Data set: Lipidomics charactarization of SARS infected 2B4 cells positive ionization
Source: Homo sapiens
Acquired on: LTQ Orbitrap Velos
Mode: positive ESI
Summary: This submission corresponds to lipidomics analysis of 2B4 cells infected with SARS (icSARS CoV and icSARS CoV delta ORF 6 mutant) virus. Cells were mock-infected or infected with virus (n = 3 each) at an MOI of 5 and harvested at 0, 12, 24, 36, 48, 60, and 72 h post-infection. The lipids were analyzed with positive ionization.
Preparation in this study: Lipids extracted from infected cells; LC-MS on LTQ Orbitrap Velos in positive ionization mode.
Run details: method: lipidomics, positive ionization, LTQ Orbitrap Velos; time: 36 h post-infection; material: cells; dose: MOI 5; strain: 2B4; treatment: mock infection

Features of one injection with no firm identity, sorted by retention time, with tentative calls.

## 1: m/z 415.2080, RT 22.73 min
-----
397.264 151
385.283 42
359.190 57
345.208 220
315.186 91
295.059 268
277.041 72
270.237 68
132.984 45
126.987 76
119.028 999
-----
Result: Tentative composition C24H31O6+. This scan alone may not settle the call. Much of the strong signal is not assigned to this ion.

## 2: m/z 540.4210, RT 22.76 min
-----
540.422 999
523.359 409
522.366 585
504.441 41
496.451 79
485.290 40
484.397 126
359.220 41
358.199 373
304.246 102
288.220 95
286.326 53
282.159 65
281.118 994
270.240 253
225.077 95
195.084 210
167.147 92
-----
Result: Tentative composition C31H58NO6+.

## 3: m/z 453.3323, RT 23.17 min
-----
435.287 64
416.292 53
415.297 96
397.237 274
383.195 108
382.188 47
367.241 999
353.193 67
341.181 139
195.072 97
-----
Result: Tentative composition C30H45O3+. This scan alone may not settle the call. Much of the strong signal is not assigned to this ion.

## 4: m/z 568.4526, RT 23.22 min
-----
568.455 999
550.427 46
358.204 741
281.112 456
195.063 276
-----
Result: Tentative composition C33H62NO6+. This scan alone may not settle the call. Much of the strong signal is not assigned to this ion.

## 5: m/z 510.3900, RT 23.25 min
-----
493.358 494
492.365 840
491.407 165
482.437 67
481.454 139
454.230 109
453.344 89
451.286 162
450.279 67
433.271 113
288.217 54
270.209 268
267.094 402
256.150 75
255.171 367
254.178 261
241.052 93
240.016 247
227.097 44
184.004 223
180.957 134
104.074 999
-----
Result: Tentative composition C33H52NO3+. This scan alone may not settle the call.

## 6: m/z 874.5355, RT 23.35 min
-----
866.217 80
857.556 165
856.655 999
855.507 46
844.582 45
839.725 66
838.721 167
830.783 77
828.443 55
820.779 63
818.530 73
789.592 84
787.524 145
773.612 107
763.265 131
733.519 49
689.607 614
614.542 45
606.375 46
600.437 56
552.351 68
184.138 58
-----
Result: Tentative composition C45H81NO13P+. Another ion of the same compound would help confirm this. Much of the strong signal is not assigned to this ion.

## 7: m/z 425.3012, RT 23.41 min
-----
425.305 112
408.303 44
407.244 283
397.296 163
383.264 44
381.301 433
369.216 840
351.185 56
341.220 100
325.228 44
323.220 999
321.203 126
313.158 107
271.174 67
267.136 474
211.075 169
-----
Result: The ion is C28H41O3+. This scan alone may not settle the call. Much of the strong signal is not assigned to this ion.

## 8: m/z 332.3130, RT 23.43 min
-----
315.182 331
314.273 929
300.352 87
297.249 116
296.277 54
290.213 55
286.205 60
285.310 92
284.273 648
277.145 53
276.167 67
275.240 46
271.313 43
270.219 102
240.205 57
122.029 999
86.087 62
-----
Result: Tentative composition C19H42NO3+. This scan alone may not settle the call.

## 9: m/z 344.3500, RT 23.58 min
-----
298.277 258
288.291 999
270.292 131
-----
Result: Tentative composition C21H46NO2+.

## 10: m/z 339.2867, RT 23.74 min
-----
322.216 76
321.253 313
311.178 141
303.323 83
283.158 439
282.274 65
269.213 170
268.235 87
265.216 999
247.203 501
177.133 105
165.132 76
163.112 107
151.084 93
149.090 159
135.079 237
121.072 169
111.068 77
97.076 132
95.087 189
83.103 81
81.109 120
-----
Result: The ion is C21H39O3+. This scan alone may not settle the call.

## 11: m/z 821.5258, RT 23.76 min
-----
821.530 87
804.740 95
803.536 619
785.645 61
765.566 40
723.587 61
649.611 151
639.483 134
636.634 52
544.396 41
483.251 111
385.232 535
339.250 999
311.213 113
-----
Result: Likely formula C46H77O10P ([M+H]+, ion C46H78O10P+). Likely class: Glycerophospholipids. This scan alone may not settle the call.
Peak assignments: m/z 339.250 C20H35O4+; m/z 385.232 C17H38O7P+; m/z 821.530 C46H78O10P+ (precursor)

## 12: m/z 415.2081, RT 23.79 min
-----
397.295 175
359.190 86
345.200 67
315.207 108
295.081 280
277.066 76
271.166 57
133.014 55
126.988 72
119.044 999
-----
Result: Tentative composition C24H31O6+. This scan alone may not settle the call. Much of the strong signal is not assigned to this ion.

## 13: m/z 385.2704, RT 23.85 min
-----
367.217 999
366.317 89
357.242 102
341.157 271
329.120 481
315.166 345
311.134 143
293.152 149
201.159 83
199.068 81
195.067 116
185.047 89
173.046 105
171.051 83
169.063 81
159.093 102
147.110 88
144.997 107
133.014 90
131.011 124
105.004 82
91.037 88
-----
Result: The ion is C25H37O3+. This scan alone may not settle the call. Much of the strong signal is not assigned to this ion.

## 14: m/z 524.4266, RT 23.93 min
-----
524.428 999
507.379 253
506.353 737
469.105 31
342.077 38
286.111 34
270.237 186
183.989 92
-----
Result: Tentative composition C31H58NO5+. This scan alone may not settle the call.

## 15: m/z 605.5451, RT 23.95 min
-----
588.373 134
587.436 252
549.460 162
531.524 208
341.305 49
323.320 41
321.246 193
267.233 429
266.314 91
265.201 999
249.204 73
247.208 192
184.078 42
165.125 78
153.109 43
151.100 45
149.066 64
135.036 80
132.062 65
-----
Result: The ion is C39H73O4+. This scan alone may not settle the call.

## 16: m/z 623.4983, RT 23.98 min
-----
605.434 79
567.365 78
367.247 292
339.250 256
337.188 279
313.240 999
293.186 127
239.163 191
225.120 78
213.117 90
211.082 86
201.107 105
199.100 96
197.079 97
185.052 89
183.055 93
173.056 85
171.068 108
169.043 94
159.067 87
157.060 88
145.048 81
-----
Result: The ion is C41H67O4+. This scan alone may not settle the call.

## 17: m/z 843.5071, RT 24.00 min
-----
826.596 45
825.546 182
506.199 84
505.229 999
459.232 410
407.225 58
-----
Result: Tentative composition C46H77NaO10P+.
Peak assignments: m/z 505.229 C25H39NaO7P+

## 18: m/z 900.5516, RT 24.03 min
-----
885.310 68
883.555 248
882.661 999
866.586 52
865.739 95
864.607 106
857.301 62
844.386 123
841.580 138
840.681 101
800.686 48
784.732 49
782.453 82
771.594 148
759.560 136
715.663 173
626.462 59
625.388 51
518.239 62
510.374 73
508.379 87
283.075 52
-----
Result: Tentative composition C47H83NO13P+. Another ion of the same compound would help confirm this.

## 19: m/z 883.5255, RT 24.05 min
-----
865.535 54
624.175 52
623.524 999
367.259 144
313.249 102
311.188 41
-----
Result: The ion is C47H80O13P+. This scan alone may not settle the call.

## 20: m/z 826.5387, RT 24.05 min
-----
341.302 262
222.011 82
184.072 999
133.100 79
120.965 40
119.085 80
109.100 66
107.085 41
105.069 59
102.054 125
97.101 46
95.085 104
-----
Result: Small ions: 133.100 C10H13+, 119.085 C9H11+, 109.100 C8H13+, 105.069 C8H9+, 102.054 C4H8NO2+, 95.085 C7H11+.

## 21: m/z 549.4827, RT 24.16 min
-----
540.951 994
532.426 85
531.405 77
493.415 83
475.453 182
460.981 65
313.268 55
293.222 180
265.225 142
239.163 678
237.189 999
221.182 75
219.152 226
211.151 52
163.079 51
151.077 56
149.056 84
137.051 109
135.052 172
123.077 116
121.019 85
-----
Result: The ion is C35H65O4+. This scan alone may not settle the call.

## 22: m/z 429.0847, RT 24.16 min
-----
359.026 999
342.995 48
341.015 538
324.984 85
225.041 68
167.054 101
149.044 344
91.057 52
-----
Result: Likely siloxane background ion.
